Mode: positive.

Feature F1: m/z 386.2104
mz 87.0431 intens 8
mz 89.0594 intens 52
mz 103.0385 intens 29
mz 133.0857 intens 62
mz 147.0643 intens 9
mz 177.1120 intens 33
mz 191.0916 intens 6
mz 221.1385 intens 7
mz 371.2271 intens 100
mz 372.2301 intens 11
Reads as magnesium adduct ion (MgC13H34N2O9+). A better scan would help confirm this. Confidence 0.73. tR 154 s.

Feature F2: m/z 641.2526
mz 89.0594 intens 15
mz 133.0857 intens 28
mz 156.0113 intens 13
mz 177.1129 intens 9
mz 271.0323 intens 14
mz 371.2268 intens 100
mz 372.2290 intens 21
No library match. No formula scored well. Small ions: 133.0857 C6H13O3+, 89.0594 C4H9O2+. Possible markers: 133.0857 (polyethylene glycol unit), 89.0594 (polyethylene glycol unit). tR 152 s.

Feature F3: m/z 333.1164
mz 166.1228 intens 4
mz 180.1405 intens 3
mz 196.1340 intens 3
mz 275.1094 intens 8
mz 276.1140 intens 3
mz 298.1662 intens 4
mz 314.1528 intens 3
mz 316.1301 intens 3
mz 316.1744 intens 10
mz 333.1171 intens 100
Ion formula probably C12H22NaO9+. A better scan would help confirm this. tR 136 s.

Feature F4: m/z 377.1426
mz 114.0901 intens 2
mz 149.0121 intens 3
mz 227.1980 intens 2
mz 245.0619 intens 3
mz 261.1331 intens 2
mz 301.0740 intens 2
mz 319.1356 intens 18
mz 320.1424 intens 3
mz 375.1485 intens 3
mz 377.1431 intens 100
Ion formula probably C14H26NaO10+. A better scan would help confirm this. Confidence 0.90. tR 146 s.
Annotated peaks: 245.0619: C8H14NaO7+; 261.1331: C12H21O6+; 319.1356: C12H24NaO8+ (loss of C2H2O2); 377.1431: C14H26NaO10+ (precursor)

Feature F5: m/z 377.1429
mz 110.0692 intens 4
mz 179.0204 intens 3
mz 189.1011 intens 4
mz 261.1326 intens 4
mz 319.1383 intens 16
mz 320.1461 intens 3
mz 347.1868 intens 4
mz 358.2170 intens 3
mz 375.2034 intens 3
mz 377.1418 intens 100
Ion formula probably C14H26NaO10+. A better scan would help confirm this. tR 147 s.

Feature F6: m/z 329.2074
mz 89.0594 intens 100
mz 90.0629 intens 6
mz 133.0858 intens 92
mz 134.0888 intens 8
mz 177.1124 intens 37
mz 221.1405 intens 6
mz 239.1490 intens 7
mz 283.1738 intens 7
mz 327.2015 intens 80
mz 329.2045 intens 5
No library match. No formula scored well. Small ions: 133.0858 C6H13O3+, 89.0594 C4H9O2+. Possible markers: 133.0858 (polyethylene glycol unit), 89.0594 (polyethylene glycol unit). tR 143 s.

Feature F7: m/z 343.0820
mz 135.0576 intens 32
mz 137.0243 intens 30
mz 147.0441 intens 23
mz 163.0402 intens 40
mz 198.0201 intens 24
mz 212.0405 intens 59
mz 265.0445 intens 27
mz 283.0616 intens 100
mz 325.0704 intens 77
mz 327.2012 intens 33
Composition C18H15O7+; not identified further. A better scan would help confirm this. tR 140 s.

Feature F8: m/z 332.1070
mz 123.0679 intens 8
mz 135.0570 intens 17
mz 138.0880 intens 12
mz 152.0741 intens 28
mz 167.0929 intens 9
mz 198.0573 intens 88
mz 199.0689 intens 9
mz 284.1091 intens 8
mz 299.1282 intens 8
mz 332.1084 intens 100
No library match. No formula scored well. Small ions: 167.0929 C7H11N4O+. tR 150 s.

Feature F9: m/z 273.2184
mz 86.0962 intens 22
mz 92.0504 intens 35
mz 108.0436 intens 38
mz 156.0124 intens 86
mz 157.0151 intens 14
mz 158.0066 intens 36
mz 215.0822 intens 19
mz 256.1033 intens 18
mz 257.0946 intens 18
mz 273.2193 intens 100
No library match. No formula scored well. Small ions: 86.0962 C5H12N+. Possible markers: 86.0962 (leucine or isoleucine immonium). tR 155 s.

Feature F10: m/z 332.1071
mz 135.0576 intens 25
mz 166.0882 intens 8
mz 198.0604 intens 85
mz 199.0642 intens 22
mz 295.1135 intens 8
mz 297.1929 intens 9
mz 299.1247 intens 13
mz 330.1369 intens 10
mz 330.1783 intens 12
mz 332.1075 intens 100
Ion formula probably C16H18N3O3S+. A better scan would help confirm this. tR 149 s.

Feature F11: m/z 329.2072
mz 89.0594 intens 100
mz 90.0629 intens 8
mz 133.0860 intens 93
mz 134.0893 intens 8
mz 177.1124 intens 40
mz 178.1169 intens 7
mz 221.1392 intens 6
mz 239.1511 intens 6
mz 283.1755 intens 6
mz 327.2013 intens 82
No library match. No formula scored well. Small ions: 133.0860 C6H13O3+, 89.0594 C4H9O2+. Possible markers: 133.0860 (polyethylene glycol unit), 89.0594 (polyethylene glycol unit). tR 144 s.

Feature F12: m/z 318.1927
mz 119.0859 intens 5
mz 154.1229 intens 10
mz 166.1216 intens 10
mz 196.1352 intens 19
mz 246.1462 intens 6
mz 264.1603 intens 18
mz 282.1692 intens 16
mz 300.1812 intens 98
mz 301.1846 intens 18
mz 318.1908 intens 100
Likely formula C15H27NO6 ([M+H]+, ion C15H28NO6+). tR 147 s.

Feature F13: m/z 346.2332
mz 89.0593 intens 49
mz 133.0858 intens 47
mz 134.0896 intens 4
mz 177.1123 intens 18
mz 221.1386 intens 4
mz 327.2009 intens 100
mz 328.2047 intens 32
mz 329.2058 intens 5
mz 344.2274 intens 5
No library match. No formula scored well. Small ions: 133.0858 C6H13O3+, 89.0593 C4H9O2+. Possible markers: 133.0858 (polyethylene glycol unit), 89.0593 (polyethylene glycol unit). tR 145 s.

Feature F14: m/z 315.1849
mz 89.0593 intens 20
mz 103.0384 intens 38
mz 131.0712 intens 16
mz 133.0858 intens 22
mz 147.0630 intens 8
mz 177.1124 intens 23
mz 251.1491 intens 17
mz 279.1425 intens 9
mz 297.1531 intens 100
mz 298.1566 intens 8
Reads as magnesium adduct ion (MgC15H31O3S+). Confidence 0.50. tR 133 s.

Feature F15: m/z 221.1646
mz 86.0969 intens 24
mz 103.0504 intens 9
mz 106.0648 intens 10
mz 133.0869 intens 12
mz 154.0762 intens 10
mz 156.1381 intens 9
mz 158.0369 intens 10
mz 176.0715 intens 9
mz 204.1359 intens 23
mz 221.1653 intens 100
Composition C13H21N2O+; not identified further. A better scan would help confirm this. tR 134 s.

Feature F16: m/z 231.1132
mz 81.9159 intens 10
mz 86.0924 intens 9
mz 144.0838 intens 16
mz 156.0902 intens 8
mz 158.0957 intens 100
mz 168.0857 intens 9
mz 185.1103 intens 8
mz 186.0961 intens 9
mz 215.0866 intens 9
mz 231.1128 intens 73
Ion formula probably C13H15N2O2+. Confidence 0.85. tR 135 s.
Annotated peaks: 158.0957: C11H12N+ (loss of C2H3NO2); 231.1128: C13H15N2O2+ (precursor)
Candidates for C13H14N2O2 [M+H]+, with the chance of each: Tetrahydroharman-3-carboxylic acid, CC1NC(C(=O)O)Cc2c1[nH]c1ccccc21 (0.32); something else (0.68)

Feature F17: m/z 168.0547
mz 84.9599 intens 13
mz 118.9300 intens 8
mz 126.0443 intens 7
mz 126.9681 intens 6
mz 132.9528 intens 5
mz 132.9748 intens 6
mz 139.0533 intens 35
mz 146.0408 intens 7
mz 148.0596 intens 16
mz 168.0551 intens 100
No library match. No formula scored well. Mass differences fit C2H2O to 126.0443. tR 133 s.

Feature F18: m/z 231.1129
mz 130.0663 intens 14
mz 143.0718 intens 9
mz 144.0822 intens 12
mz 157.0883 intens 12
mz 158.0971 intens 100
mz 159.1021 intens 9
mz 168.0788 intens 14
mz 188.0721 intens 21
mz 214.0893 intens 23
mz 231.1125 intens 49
[M+H]+ of C13H14N2O2, probably Tetrahydroharman-3-carboxylic acid, CC1NC(C(=O)O)Cc2c1[nH]c1ccccc21. A better scan would help confirm this. Confidence 0.77. tR 136 s.
Annotated peaks: 157.0883: C11H11N+•; 158.0971: C11H12N+ (loss of C2H3NO2); 231.1125: C13H15N2O2+ (precursor)
Candidates for C13H14N2O2 [M+H]+, with the chance of each: Tetrahydroharman-3-carboxylic acid, CC1NC(C(=O)O)Cc2c1[nH]c1ccccc21 (0.77); something else (0.23)

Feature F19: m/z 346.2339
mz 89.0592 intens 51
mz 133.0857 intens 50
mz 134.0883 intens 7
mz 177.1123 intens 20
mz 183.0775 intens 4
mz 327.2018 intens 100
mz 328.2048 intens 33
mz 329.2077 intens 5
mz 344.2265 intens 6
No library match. No formula scored well. Small ions: 133.0857 C6H13O3+, 89.0592 C4H9O2+. Possible markers: 133.0857 (polyethylene glycol unit), 89.0592 (polyethylene glycol unit). tR 144 s.

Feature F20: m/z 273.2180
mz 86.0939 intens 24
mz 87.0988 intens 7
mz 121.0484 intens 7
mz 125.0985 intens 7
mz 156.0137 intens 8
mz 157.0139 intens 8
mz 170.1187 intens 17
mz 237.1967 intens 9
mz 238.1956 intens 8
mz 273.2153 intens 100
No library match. No formula scored well. Mass differences fit 2 H2O to 237.1967. tR 157 s.

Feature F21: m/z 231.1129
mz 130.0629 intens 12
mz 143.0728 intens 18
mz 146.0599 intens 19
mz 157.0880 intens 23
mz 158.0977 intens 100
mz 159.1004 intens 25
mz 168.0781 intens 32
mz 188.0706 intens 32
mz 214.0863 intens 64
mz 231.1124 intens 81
Composition C13H15N2O2+; not identified further. A better scan would help confirm this. tR 137 s.

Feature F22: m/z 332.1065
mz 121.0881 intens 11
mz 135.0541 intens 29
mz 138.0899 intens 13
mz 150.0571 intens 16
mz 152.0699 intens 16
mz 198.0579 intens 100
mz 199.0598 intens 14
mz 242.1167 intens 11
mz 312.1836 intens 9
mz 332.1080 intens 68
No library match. Candidate ion formulas, none certain: C16H18N3O3S+ (score 0.22, explains 31%). tR 151 s.

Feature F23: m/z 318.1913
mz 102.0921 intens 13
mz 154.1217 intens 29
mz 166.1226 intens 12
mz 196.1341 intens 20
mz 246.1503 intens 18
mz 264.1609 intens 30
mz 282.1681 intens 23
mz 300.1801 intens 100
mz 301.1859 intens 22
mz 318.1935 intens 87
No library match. No formula scored well. Mass differences fit H2O to 300.1801. Small ions: 166.1226 C10H16NO+. tR 145 s.

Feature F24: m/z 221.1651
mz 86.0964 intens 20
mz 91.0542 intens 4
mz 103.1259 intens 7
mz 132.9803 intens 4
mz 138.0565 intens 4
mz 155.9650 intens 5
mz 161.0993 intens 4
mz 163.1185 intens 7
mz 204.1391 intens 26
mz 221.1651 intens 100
Likely formula C13H20N2O ([M+H]+, ion C13H21N2O+). tR 137 s.

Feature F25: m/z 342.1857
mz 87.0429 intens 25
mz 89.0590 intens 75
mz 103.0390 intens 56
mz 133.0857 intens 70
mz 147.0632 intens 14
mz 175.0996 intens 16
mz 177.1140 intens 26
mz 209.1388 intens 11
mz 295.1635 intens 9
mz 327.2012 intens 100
Reads as magnesium adduct ion (MgC18H28N3S+). Confidence 0.64. tR 146 s.

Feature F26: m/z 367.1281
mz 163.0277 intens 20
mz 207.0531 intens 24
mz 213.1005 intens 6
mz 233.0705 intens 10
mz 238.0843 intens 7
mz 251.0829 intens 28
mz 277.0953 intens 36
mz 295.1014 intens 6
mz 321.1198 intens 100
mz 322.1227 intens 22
Ion formula probably C20H19N2O5+. A better scan would help confirm this. tR 133 s.

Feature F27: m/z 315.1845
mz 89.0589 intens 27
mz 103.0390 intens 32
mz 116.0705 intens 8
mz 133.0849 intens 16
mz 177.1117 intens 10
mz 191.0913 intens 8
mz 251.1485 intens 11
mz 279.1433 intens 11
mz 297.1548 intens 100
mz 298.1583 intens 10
Reads as magnesium adduct ion (MgC15H31O3S+). Confidence 0.50. tR 135 s.

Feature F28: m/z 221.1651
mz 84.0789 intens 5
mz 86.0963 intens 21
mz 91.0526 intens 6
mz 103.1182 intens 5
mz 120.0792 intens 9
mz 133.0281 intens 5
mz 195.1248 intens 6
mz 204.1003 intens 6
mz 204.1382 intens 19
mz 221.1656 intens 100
Likely formula C13H20N2O ([M+H]+, ion C13H21N2O+). tR 136 s.

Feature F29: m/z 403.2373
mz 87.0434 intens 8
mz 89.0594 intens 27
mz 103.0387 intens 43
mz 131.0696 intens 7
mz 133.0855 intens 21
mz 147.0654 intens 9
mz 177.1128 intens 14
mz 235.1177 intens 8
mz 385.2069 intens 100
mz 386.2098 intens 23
Reads as magnesium adduct ion (MgC14H36N4O6Na+). Confidence 0.73. tR 154 s.

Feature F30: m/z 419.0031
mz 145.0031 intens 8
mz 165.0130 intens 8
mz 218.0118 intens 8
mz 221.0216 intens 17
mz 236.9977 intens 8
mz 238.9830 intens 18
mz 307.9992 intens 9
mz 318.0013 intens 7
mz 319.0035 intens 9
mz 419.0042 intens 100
Ion formula probably C12H19Cl3NaO8+. A better scan would help confirm this. tR 150 s.

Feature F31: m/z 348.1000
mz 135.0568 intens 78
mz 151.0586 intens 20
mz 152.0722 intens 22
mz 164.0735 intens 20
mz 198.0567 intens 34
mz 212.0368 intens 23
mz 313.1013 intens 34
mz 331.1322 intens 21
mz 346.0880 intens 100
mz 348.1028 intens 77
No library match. No formula scored well. tR 139 s.

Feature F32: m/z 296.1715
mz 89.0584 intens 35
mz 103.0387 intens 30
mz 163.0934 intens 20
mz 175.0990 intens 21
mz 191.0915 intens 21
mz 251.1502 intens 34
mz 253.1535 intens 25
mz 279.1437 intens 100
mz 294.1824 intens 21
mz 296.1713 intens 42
Ion formula probably C12H26NO7+. A better scan would help confirm this. Confidence 0.79. tR 148 s.
Annotated peaks: 103.0387: C4H7O3+; 175.0990: C11H13NO+•; 191.0915: C8H15O5+; 279.1437: C12H23O7+ (loss of NH3); 296.1713: C12H26NO7+ (precursor)

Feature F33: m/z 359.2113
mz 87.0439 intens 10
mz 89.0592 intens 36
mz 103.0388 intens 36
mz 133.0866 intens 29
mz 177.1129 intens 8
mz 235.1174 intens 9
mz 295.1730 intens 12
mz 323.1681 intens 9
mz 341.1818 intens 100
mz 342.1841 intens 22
Reads as magnesium adduct ion (MgC17H35O4S+). Confidence 0.81. tR 146 s.

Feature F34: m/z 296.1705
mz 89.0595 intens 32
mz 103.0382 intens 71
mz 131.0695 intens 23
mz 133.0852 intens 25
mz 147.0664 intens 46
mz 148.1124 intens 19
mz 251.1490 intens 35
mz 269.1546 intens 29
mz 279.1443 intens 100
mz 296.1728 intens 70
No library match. No formula scored well. Mass differences fit NH3 to 279.1443, CH3NO to 251.1490. Small ions: 147.0664 C7H7N4+, 89.0595 C4H9O2+. Possible markers: 89.0595 (polyethylene glycol unit). tR 149 s.

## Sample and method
Organism: Homo sapiens
Instrument: maXis impact HD
Material: stool (fecal swab)
Method: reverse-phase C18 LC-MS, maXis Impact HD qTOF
Extract: 90% ethanol-water
Dataset: American Gut Phase 1 - Metabolomics
